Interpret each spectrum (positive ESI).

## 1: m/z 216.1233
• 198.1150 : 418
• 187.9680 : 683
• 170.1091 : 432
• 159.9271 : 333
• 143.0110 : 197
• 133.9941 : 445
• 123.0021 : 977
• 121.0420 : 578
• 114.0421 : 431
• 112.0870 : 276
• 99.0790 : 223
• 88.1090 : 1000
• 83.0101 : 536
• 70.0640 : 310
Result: Losses from the precursor: C6H10O4 to 70.0640. RT 58.7 min.

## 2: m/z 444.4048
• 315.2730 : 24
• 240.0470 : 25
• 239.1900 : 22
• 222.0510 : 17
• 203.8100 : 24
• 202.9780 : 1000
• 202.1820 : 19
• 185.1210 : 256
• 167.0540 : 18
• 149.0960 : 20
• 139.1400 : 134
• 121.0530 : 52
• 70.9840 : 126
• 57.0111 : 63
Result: Tentative composition C26H54NO4+. Some main peaks are unassigned, so the spectrum may be mixed. RT 58.7 min.

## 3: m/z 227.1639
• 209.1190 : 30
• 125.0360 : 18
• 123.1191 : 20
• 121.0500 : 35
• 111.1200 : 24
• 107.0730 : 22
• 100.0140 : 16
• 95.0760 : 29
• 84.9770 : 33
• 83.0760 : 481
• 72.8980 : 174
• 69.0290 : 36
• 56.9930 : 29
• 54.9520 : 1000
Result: The ion is C13H23O3+. A better scan would help confirm this. Some main peaks are unassigned, so the spectrum may be mixed. RT 58.7 min.

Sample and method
Organism: Homo sapiens
Acquired on: Orbitrap Eclipse
Preparation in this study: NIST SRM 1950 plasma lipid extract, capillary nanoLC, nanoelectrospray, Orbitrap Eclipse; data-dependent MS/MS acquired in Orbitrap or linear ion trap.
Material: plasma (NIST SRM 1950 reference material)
Method: MS/MS in quadrupole linear ion trap
Project: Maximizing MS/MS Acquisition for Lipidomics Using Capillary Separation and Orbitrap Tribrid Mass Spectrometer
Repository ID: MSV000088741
